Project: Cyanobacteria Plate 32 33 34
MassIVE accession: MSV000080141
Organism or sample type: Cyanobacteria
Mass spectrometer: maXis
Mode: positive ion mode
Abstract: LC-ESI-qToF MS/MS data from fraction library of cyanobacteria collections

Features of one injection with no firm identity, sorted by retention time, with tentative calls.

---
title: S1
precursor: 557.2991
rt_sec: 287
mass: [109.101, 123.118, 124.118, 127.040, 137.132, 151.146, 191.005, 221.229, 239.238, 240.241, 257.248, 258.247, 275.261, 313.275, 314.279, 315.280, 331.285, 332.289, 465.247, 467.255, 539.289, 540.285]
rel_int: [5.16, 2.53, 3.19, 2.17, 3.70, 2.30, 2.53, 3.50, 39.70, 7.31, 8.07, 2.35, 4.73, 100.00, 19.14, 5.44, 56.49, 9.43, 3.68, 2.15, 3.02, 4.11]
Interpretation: A weak lead: SQMG 16:0, C25H48O11S, [M+H]+. (p = 0.64).
Peak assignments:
331.285 C19H39O4+
313.275 C19H37O3+
257.248 C16H33O2+
239.238 C16H31O+
109.101 C8H13+

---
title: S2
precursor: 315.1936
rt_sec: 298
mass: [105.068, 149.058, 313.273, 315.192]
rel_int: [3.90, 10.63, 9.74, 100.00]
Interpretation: Tentative composition C18H28NaO3+. A better scan would help confirm this.

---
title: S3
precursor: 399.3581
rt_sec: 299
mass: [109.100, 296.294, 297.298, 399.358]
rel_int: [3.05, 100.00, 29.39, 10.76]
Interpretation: [M+H]+ of C23H46N2O3; probably pendecamaine, CCCCCCCCCCCCCCCC(=O)NCCC[N+](C)(C)CC(=O)[O-] or a near isomer. Likely class: Carboxylic acids and derivatives. (p = 0.80).
Peak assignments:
399.358 precursor
296.294 C19H38NO+
Possible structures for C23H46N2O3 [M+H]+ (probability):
pendecamaine, CCCCCCCCCCCCCCCC(=O)NCCC[N+](C)(C)CC(=O)[O-], p=80%
not listed, p=20%

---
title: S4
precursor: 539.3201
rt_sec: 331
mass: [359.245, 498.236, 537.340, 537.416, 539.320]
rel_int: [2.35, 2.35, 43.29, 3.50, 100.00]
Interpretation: Tentative composition C27H48NaO9+. Another ion of the same compound would help confirm this.

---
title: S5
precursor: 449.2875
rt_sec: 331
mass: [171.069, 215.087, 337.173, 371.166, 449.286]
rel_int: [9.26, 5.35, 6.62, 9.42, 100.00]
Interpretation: Ion formula C24H42NaO6+; adduct and structure open. A better scan would help confirm this.

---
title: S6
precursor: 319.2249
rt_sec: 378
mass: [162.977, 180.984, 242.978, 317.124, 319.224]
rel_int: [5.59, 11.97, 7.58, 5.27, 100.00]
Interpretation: Tentative composition C18H32NaO3+. A better scan would help confirm this.

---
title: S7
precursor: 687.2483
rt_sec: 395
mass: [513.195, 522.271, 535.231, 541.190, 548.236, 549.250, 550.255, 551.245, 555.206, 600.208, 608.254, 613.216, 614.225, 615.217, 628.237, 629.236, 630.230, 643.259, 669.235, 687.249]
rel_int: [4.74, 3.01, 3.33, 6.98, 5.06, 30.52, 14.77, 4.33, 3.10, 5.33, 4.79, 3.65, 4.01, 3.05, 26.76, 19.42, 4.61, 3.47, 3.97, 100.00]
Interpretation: Losses from the precursor: H2O to 669.235, CO2 to 643.259, C5H8O4 to 555.206, C6H10O4 to 541.190.

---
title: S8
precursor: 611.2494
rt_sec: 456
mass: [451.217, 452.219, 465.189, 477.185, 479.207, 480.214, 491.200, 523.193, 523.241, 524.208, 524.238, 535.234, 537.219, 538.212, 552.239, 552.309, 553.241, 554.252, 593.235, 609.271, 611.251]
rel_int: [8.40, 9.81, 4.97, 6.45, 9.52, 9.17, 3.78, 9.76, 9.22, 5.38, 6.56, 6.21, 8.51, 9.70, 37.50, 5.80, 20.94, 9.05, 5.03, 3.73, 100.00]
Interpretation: Losses from the precursor: H2O to 593.235, C5H8O4 to 479.207, C6H10O4 to 465.189. Ranked ion formulas (unconfirmed): C32H34F3N4O5+ (score 0.10, explains 93%).

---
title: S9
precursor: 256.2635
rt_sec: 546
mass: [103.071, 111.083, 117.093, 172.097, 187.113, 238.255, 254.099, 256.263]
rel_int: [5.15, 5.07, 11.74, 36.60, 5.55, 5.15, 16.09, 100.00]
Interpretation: Ion formula C16H34NO+; adduct and structure open. A better scan would help confirm this.

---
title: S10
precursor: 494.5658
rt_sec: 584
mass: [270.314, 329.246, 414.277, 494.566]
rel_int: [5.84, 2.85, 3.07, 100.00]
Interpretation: Tentatively Dihexadecyldimethylammonium, CCCCCCCCCCCCCCCC[N+](C)(C)CCCCCCCCCCCCCCCC or a related isomer (C34H72N, [M]+).

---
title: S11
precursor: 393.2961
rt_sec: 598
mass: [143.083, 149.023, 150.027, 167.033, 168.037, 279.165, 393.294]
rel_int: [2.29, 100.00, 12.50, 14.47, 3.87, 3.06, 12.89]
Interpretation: Ion C22H42NaO4+, likely [M+Na]+ of C22H42O4; structure open.

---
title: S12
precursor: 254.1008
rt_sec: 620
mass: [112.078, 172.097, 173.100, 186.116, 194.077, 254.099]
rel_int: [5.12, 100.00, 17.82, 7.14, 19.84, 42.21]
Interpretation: Tentative composition C10H17NNaO5+. A better scan would help confirm this. (p = 0.55).
Peak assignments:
254.099 precursor
172.097 C8H14NO3+ (C2H3NaO2 lost)
Possible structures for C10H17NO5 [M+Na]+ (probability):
2-[acetyl(2-acetyloxyethyl)amino]ethyl acetate, CC(=O)OCCN(CCOC(C)=O)C(C)=O, p=18%
CC(=O)OC1CN2CCC(O)C2C(O)C1O, p=3%
not listed, p=79%

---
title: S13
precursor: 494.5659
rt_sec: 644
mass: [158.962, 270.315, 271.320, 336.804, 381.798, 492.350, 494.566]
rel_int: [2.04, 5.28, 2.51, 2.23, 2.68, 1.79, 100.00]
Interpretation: Tentative composition C34H72N+.

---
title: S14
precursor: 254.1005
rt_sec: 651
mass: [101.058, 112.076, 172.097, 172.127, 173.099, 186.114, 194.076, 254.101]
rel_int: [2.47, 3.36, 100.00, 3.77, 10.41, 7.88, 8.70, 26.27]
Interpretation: Tentative composition C10H17NNaO5+. Likely class: Carboxylic acids and derivatives. A better scan would help confirm this. (p = 0.73).
Peak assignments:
254.101 precursor
172.097 C8H14NO3+ (C2H3NaO2 lost)
Possible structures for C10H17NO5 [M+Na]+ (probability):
2-[acetyl(2-acetyloxyethyl)amino]ethyl acetate, CC(=O)OCCN(CCOC(C)=O)C(C)=O, p=25%
CC(=O)OC1CN2CCC(O)C2C(O)C1O, p=5%
(2-acetamido-3-acetyloxy-2-methylpropyl) acetate, CC(=O)NC(C)(COC(C)=O)COC(C)=O, p=3%
not listed, p=67%

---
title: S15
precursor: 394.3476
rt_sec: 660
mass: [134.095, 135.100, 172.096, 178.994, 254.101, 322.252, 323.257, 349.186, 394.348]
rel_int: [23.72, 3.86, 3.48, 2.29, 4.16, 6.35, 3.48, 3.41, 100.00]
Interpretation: Ion formula C28H44N+; adduct and structure open. A better scan would help confirm this.

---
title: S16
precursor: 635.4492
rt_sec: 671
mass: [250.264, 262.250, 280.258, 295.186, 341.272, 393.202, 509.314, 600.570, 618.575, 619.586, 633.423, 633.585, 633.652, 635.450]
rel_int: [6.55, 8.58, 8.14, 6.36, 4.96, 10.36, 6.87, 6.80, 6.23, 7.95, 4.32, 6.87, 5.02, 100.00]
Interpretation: Ion formula C35H64NaO8+; adduct and structure open. A better scan would help confirm this.

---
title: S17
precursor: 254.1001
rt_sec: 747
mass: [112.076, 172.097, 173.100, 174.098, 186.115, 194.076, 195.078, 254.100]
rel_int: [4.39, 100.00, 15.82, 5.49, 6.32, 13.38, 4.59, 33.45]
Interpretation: Ion C10H17NNaO5+, likely [M+Na]+ of C10H17NO5; structure open. Likely class: Carboxylic acids and derivatives. A better scan would help confirm this. (p = 0.72).
Peak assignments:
254.100 precursor
172.097 C8H14NO3+ (C2H3NaO2 lost)
112.076 C6H10NO+
Possible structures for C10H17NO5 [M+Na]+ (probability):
2-[acetyl(2-acetyloxyethyl)amino]ethyl acetate, CC(=O)OCCN(CCOC(C)=O)C(C)=O, p=28%
CC(=O)OC1CN2CCC(O)C2C(O)C1O, p=5%
(2-acetamido-3-acetyloxy-2-methylpropyl) acetate, CC(=O)NC(C)(COC(C)=O)COC(C)=O, p=4%
CC(=O)OC1CCN2CC(O)C(O)C(O)C12, p=3%
not listed, p=60%
